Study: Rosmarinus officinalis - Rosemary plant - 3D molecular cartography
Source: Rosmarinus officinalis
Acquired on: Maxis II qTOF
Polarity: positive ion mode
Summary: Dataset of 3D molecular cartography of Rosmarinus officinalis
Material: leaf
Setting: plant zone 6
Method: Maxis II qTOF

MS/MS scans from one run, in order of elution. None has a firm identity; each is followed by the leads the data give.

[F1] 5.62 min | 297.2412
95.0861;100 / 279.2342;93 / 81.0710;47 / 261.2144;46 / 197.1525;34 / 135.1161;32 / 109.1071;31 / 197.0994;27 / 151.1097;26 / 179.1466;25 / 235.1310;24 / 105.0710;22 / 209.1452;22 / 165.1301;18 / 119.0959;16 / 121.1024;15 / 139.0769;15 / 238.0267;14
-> Small ions: 135.1161 C10H15+, 95.0861 C7H11+. Formula: undetermined. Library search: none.

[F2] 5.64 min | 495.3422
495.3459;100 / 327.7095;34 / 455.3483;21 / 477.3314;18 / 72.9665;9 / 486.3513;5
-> Ion formula probably C30H48NaO4+. May be an in-source fragment.

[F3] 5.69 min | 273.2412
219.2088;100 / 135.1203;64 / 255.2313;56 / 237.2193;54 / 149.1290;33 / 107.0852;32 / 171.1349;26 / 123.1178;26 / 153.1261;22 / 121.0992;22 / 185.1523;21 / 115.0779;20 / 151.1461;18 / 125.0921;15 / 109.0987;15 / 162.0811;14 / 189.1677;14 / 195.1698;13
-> Likely formula C16H32O3 ([M+H]+, ion C16H33O3+). Some main peaks are unassigned, so the spectrum may be mixed.

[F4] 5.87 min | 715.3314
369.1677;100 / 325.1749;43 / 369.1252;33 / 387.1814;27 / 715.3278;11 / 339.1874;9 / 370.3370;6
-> Ranked ion formulas (unconfirmed): C31H56O16P+ 0.10. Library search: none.

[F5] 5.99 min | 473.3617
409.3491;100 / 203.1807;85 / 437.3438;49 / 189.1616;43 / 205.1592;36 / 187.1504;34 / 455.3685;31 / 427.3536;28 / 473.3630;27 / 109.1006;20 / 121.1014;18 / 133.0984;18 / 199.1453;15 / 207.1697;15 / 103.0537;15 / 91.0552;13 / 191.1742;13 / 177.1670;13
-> Composition C30H49O4+; not identified further. This scan alone may not settle the call.

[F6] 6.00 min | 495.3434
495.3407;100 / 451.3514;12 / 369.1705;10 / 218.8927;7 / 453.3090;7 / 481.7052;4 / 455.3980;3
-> Likely formula C30H48O4 ([M+Na]+, ion C30H48NaO4+).

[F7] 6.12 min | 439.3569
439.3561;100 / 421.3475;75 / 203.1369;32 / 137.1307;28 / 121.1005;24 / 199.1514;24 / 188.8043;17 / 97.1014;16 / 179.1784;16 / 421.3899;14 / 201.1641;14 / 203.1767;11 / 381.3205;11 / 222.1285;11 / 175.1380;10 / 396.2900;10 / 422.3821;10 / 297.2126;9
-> Composition C30H47O2+; not identified further.

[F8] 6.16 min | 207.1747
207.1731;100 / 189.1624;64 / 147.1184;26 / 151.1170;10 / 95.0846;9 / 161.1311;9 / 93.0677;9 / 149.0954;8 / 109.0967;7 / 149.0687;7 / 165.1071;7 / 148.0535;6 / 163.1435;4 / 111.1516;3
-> Likely formula C14H22O ([M+H]+, ion C14H23O+).
Peak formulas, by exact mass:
95.0846 = C7H11+
149.0954 = C10H13O+
189.1624 = C14H21+
207.1731 = precursor

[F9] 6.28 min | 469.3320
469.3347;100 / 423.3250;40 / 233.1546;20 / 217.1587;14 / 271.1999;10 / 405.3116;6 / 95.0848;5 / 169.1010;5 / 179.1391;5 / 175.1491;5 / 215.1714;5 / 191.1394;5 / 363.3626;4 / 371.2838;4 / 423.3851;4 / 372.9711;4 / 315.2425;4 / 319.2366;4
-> Neutral losses: CH2O2 to 423.3250. Small ions: 169.1010 C13H13+, 95.0848 C7H11+. Formula: undetermined. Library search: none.

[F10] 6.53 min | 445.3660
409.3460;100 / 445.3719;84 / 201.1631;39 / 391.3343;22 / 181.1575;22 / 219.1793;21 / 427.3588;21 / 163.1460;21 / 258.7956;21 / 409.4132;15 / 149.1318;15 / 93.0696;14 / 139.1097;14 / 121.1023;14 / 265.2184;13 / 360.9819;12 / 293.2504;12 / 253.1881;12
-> Neutral losses: 2 H2O to 409.3460, 3 H2O to 391.3343. Ranked ion formulas (unconfirmed): C29H49O3+ 0.91. Assuming C29H49O3+: main product ions: 427.3588 C29H47O2+, 409.3460 C29H45O+, 391.3343 C29H43+, 201.1631 C15H21+, 181.1575 C12H21O+, 149.1318 C11H17+, 93.0696 C7H9+. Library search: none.

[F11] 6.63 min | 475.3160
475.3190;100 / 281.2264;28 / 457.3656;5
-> Ion formula probably C30H44NaO3+. This ion alone may not settle the call.
Peak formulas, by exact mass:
281.2264 = C21H29+
475.3190 = precursor

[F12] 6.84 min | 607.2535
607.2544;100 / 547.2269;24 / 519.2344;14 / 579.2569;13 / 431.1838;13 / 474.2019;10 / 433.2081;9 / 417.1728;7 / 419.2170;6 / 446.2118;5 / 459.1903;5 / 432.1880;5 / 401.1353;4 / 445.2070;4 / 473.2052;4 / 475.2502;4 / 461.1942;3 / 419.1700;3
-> Neutral losses: CO to 579.2569, C6H10O4 to 461.1942. Formula: undetermined. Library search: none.

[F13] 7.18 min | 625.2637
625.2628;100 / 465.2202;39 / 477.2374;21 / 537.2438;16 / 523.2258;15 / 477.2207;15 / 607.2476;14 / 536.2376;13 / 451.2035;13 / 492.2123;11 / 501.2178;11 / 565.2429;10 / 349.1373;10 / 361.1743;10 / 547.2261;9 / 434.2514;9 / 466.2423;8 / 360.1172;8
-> Neutral losses: C2H4O2 to 565.2429. Formula: undetermined. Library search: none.

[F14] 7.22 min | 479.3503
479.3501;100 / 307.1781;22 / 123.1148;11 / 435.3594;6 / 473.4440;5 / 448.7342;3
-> Ion formula probably C30H48NaO3+.

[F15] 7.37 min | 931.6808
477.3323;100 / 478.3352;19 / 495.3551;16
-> Ion formula probably C60H92NaO6+. This ion alone may not settle the call.

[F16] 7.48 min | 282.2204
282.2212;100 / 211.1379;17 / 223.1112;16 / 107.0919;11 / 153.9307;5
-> Ion formula probably C20H28N+. This scan alone may not settle the call.

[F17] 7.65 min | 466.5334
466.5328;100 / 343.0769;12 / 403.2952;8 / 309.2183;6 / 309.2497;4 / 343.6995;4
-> Ion formula probably C32H68N+.

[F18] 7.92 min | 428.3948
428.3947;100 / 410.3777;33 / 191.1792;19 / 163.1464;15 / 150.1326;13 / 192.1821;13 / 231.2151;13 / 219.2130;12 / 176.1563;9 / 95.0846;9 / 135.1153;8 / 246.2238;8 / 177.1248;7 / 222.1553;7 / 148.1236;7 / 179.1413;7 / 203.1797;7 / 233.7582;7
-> Ion formula probably C30H51O+. The selected precursor is its M+1 isotope peak.

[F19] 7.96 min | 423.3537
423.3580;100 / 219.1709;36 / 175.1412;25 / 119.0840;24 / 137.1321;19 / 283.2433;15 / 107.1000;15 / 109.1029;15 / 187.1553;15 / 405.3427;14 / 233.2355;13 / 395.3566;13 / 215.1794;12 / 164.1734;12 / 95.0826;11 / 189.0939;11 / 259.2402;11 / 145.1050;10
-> Neutral losses: H2O to 405.3427, CO to 395.3566. Small ions: 137.1321 C10H17+. Formula: undetermined. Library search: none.

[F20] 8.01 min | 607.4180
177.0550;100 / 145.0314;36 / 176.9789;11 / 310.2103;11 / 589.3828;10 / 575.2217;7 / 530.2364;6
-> Ion formula probably C35H59O8+.
Peak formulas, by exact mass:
177.0550 = C10H9O3+

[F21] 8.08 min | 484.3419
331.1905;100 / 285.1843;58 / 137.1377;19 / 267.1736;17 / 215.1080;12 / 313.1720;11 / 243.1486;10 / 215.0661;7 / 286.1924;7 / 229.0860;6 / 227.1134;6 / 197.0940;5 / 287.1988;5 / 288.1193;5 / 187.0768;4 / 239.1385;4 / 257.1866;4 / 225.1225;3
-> Ion formula probably C30H46NO4+. This ion alone may not settle the call.
Peak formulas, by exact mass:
229.0860 = C14H13O3+
267.1736 = C19H23O+
285.1843 = C19H25O2+
287.1988 = C19H27O2+
331.1905 = C20H27O4+

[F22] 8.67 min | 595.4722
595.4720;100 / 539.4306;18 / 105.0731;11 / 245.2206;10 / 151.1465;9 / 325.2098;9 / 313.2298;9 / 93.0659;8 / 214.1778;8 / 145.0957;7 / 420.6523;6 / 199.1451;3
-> Ion formula probably C39H63O4+. This ion alone may not settle the call.

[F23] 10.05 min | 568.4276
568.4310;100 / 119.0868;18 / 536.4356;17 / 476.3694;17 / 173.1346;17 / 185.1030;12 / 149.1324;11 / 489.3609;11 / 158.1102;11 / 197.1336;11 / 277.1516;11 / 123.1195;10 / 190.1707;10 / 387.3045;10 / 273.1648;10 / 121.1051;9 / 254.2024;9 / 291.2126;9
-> Small ions: 149.1324 C11H17+. Formula: undetermined. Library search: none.

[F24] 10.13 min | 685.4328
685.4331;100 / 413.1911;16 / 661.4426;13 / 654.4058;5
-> Composition C42H63NaO4P+; not identified further. This ion alone may not settle the call.
